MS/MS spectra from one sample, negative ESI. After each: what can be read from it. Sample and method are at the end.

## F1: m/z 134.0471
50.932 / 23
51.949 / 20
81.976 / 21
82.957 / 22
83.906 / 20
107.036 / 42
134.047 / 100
Ion formula C5H4N5-; adduct and structure open. Retention 15.7 min. Collision energy 35.

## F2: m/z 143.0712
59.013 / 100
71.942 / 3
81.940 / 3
C7H11O3-; most likely C7H12O3 as [M-H]-. No structure assigned. The spectrum may be mixed. Retention 15.7 min. Collision energy 35.
Peaks:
- 59.013: C2H3O2- loss of C5H8O

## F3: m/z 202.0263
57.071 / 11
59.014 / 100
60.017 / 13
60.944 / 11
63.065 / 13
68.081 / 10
No confident match or formula. Retention 15.7 min. Collision energy 35.

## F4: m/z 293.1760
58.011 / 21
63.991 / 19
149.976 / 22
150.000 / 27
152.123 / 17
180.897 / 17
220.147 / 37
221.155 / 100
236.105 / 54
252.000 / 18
Ion formula C17H25O4-; adduct and structure open. This scan alone may not settle the call. Retention 15.7 min. Collision energy 35.
Peaks:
- 220.147: C14H20O2-•
- 221.155: C14H21O2- loss of C3H4O2
- 236.105: C13H16O4-•

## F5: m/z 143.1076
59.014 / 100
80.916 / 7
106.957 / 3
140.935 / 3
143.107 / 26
C8H15O2-; most likely C8H16O2 as [M-H]-. No structure assigned. Retention 15.7 min. Collision energy 35.
Candidates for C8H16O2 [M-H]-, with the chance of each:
- Hexyl acetate, CCCCCCOC(C)=O: 25%
- other: 75%
Peaks:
- 59.014: C2H3O2- loss of C6H12
- 143.107: C8H15O2- (precursor)

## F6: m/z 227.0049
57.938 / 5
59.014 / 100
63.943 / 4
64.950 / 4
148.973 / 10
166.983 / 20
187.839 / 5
Neutral losses: C2H4O2 to 166.983. Ranked ion formulas (unconfirmed): C6H11O5S2- (67% of fragment height). Retention 15.7 min. Collision energy 35.

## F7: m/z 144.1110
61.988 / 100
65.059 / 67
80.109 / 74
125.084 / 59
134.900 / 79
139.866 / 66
Best ion formula, uncertain: C8H15O2-. What was isolated is the M+1 isotope of that ion. Retention 15.7 min. Collision energy 35.

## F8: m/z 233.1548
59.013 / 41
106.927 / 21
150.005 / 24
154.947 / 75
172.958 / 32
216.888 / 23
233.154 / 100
Best ion formula, uncertain: C15H21O2-. This scan alone may not settle the call. Much of the strong signal is not assigned to this ion. Retention 15.7 min. Collision energy 35.

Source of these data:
Species: Vibrio cholerae
Instrument: Thermo Fusion Orbitrap
Study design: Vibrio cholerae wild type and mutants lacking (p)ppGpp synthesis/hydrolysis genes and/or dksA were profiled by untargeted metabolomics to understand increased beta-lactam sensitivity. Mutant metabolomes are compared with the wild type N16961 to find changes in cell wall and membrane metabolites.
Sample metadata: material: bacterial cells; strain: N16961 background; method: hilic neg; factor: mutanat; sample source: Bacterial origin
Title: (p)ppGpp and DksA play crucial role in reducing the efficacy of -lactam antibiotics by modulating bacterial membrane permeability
